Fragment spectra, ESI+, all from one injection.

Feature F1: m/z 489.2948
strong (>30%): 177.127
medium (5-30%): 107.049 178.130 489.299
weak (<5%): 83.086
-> Best ion formula, uncertain: C32H41O4+. This ion alone may not settle the call. Eluted at 11.0 min.
Fragment ions: 83.086: C6H11+; 107.049: C7H7O+; 177.127: C12H17O+; 489.299: C32H41O4+ (precursor)

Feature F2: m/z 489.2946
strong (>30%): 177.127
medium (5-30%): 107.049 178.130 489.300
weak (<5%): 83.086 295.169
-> Best ion formula, uncertain: C32H41O4+. This ion alone may not settle the call. Eluted at 11.0 min.
Fragment ions: 107.049: C7H7O+; 177.127: C12H17O+; 489.300: C32H41O4+ (precursor)

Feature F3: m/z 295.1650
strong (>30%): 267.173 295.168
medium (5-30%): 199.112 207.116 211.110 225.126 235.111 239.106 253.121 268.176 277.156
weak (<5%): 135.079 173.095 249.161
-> Best ion formula, uncertain: C20H23O2+. Eluted at 11.0 min.
Fragment ions: 135.079: C9H11O+; 173.095: C12H13O+; 199.112: C14H15O+ loss of C6H8O; 207.116: C16H15+ loss of C4H8O2; 211.110: C15H15O+ loss of C5H8O; 225.126: C16H17O+ loss of C4H6O; 235.111: C17H15O+ loss of C3H8O; 239.106: C16H15O2+ loss of C4H8; 249.161: C19H21+ loss of CH2O2; 253.121: C17H17O2+ loss of C3H6; 267.173: C19H23O+ loss of CO; 277.156: C20H21O+ loss of H2O; 295.168: C20H23O2+ (precursor)

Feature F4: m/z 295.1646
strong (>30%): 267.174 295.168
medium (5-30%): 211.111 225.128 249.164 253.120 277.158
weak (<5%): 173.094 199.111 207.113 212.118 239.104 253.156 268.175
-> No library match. Formula: undetermined. Neutral losses: C2H2O to 253.156, C4H8 to 239.104. Eluted at 11.1 min.

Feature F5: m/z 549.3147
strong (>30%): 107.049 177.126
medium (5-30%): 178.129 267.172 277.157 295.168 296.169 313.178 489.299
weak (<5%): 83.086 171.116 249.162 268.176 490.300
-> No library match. Formula candidates: C29H45N2O8+ (100% of fragment height). Eluted at 11.1 min.

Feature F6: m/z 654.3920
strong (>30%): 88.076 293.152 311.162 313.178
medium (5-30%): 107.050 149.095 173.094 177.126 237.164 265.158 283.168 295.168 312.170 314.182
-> Best ion formula, uncertain: C38H56NO8+. Eluted at 11.1 min.
Fragment ions: 88.076: C4H10NO+; 107.050: C7H7O+; 149.095: C10H13O+; 173.094: C12H13O+; 177.126: C12H17O+; 237.164: C18H21+; 265.158: C19H21O+; 283.168: C19H23O2+; 293.152: C20H21O2+; 295.168: C20H23O2+; 311.162: C20H23O3+; 313.178: C20H25O3+

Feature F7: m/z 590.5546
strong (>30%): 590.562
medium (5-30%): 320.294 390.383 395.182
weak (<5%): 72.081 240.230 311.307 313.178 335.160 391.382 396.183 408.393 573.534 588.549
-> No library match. Formula: undetermined. By mass alone: 72.081 C4H10N+. Eluted at 11.1 min.

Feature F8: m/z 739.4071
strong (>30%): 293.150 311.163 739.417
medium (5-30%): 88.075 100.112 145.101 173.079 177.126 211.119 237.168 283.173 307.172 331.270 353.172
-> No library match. Formula: undetermined. By mass alone: 100.112 C6H14N+, 88.075 C4H10NO+. Eluted at 11.2 min.

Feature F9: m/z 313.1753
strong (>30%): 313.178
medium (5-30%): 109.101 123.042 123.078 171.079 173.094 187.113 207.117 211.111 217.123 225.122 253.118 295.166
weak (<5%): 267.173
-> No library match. Formula candidates: C15H25N2O5+ (81% of fragment height). Top candidate: [M+H]+ of C15H24N2O5. Under C15H25N2O5+: fragment formulas: 295.166 C15H23N2O4+, 267.173 C14H23N2O3+, 253.118 C12H17N2O4+, 225.122 C11H17N2O3+, 217.123 C14H17O2+, 187.113 C13H15O+, 173.094 C12H13O+, 171.079 C12H11O+, 123.078 C8H11O+, 109.101 C8H13+. Neutral losses: H2O to 295.166. Eluted at 11.2 min.

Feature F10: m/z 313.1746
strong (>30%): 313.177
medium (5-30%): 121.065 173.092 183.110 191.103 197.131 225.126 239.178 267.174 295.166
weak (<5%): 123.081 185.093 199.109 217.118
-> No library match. Formula: undetermined. Eluted at 11.2 min.

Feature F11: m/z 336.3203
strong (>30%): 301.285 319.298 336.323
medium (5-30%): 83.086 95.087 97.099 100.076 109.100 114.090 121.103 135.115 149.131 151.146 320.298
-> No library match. Formula: undetermined. Neutral losses: H2O + NH3 to 301.285. By mass alone: 95.087 C7H11+, 83.086 C6H11+. Eluted at 11.3 min.

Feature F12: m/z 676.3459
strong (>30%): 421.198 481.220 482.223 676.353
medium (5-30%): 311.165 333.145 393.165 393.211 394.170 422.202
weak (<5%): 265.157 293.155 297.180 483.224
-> Likely formula C39H46O9 ([M+NH4]+, ion C39H50NO9+). This scan alone may not settle the call. Eluted at 11.3 min.
Fragment ions: 293.155: C20H21O2+; 311.165: C20H23O3+; 333.145: C22H21O3+; 393.165: C24H25O5+; 393.211: C18H33O9+; 421.198: C26H29O5+; 481.220: C28H33O7+; 676.353: C39H50NO9+ (precursor)

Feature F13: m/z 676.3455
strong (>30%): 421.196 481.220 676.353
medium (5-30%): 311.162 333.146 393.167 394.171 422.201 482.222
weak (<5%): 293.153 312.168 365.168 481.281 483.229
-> Likely formula C39H46O9 ([M+NH4]+, ion C39H50NO9+). This scan alone may not settle the call. Eluted at 11.3 min.
Fragment ions: 311.162: C20H23O3+; 333.146: C22H21O3+; 393.167: C24H25O5+; 421.196: C26H29O5+; 481.220: C28H33O7+; 481.281: C26H41O8+; 676.353: C39H50NO9+ (precursor)

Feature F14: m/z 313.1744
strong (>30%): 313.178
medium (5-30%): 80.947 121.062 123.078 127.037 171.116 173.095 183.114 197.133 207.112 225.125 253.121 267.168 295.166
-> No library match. Formula candidates: C15H25N2O5+ (86% of fragment height). Top candidate: [M+H]+ of C15H24N2O5. Under C15H25N2O5+: fragment formulas: 295.166 C15H23N2O4+, 267.168 C14H23N2O3+, 253.121 C12H17N2O4+, 225.125 C11H17N2O3+, 207.112 C11H15N2O2+, 183.114 C9H15N2O2+, 173.095 C12H13O+, 171.116 C13H15+, 127.037 C6H7O3+, 123.078 C8H11O+, 121.062 C3H9N2O3+. Neutral losses: H2O to 295.166, CH2O2 to 267.168. Eluted at 11.4 min.

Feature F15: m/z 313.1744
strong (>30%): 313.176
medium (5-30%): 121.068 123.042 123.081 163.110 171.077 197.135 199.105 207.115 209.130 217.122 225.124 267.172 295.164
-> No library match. Formula candidates: C15H25N2O5+ (77% of fragment height). Top candidate: [M+H]+ of C15H24N2O5. Under C15H25N2O5+: assigned ions: 295.164 C15H23N2O4+, 267.172 C14H23N2O3+, 225.124 C11H17N2O3+, 217.122 C14H17O2+, 209.130 C11H17N2O2+, 207.115 C11H15N2O2+, 199.105 C9H15N2O3+, 171.077 C7H11N2O3+, 163.110 C11H15O+, 123.081 C8H11O+, 123.042 C7H7O2+. Neutral losses: H2O to 295.164. Eluted at 11.5 min.

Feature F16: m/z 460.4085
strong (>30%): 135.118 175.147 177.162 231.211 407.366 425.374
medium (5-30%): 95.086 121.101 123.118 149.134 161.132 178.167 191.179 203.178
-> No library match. Formula: undetermined. Neutral losses: H2O + NH3 to 425.374. By mass alone: 149.134 C11H17+, 135.118 C10H15+, 123.118 C9H15+, 95.086 C7H11+. Eluted at 11.5 min.

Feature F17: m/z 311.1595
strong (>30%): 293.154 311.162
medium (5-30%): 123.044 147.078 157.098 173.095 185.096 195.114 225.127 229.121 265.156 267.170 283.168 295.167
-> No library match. Formula: undetermined. Neutral losses: CO2 to 267.170. Eluted at 11.5 min.

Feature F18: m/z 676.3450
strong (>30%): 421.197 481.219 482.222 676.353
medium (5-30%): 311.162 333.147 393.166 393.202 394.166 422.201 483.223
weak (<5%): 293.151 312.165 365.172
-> Composition C39H50NO9+; not identified further. This scan alone may not settle the call. Eluted at 11.6 min.
Fragment ions: 311.162: C20H23O3+; 333.147: C22H21O3+; 393.166: C24H25O5+; 393.202: C25H29O4+; 394.166: C23H24NO5+; 421.197: C26H29O5+; 481.219: C28H33O7+; 676.353: C39H50NO9+ (precursor)

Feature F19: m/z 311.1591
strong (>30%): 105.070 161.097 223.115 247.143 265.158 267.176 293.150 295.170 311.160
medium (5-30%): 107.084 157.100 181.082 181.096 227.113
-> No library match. Formula: undetermined. Neutral losses: H2O to 293.150, CH2O2 + H2O to 247.143. Eluted at 11.6 min.

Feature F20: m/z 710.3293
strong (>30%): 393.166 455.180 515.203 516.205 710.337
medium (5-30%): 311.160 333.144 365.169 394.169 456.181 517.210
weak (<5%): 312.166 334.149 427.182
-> Best ion formula, uncertain: C40H49NNaO9+. This ion alone may not settle the call. Eluted at 11.7 min.
Fragment ions: 333.144: C20H22NaO3+; 365.169: C21H26NaO4+; 710.337: C40H49NNaO9+ (precursor)

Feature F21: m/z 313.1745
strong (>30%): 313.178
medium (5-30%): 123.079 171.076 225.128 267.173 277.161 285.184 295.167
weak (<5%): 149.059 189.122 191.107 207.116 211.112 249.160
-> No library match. Formula candidates: C15H25N2O5+ (66% of fragment height); C13H30O6P+ (73% of fragment height). Top candidate: [M+H]+ of C15H24N2O5. Under C15H25N2O5+: main product ions: 295.167 C15H23N2O4+, 267.173 C14H23N2O3+, 249.160 C14H21N2O2+, 191.107 C12H15O2+, 189.122 C8H17N2O3+, 171.076 C7H11N2O3+, 149.059 C9H9O2+, 123.079 C8H11O+. Neutral losses: CH2O2 + H2O to 249.160. Eluted at 11.8 min.

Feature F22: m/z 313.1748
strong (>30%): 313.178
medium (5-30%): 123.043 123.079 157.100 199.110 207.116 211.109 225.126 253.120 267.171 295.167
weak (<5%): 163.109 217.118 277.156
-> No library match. Formula candidates: C13H30O6P+ (92% of fragment height). Neutral losses: CH2O2 to 267.171. Eluted at 11.8 min.

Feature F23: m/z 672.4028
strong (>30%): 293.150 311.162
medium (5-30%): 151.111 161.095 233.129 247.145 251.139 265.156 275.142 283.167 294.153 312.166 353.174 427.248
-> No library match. Formula candidates: C38H59NO7P+ (100% of fragment height). Eluted at 11.8 min.

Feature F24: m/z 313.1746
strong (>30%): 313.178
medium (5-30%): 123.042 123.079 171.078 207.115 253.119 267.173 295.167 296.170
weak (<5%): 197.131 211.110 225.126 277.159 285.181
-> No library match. Formula candidates: C13H30O6P+ (91% of fragment height). Neutral losses: CO to 285.181. Eluted at 11.8 min.

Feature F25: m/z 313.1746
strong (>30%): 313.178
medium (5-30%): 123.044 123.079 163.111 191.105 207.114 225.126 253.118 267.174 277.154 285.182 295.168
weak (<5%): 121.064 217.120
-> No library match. Formula: undetermined. Neutral losses: CO to 285.182, 2 H2O to 277.154. Eluted at 11.9 min.

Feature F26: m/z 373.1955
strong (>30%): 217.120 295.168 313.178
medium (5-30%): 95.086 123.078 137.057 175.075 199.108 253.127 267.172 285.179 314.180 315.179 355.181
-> Best ion formula, uncertain: C22H29O5+. Eluted at 11.9 min.
Fragment ions: 95.086: C7H11+; 123.078: C8H11O+; 175.075: C11H11O2+; 217.120: C14H17O2+; 267.172: C19H23O+; 295.168: C20H23O2+ loss of C2H6O3; 313.178: C20H25O3+ loss of C2H4O2

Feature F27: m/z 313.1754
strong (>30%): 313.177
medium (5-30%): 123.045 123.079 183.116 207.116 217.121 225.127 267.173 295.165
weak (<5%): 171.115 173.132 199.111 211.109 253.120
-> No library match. Formula: undetermined. Neutral losses: H2O to 295.165. Eluted at 11.9 min.

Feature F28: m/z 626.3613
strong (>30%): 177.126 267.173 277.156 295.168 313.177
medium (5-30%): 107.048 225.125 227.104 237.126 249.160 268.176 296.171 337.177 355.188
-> Likely formula C36H48O8 ([M+NH4]+, ion C36H52NO8+). This scan alone may not settle the call. Eluted at 11.9 min.
Fragment ions: 107.048: C7H7O+; 177.126: C12H17O+; 225.125: C16H17O+; 227.104: C15H15O2+; 237.126: C17H17O+; 249.160: C19H21+; 267.173: C19H23O+; 277.156: C20H21O+; 295.168: C20H23O2+; 313.177: C20H25O3+; 337.177: C22H25O3+; 355.188: C22H27O4+

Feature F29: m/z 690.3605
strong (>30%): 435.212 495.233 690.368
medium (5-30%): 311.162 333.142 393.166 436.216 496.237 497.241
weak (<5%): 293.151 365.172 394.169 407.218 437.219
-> Best ion formula, uncertain: C38H53NNaO9+. This ion alone may not settle the call. Eluted at 12.0 min.

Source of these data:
Organism: Euphorbia lathyris
Mass spectrometer: Maxis II q-TOF
Study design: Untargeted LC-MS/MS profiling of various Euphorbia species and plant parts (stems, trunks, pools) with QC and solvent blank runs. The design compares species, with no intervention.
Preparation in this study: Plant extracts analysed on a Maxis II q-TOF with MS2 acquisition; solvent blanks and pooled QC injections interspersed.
Material: stem
Title: Various plant parts
Accession: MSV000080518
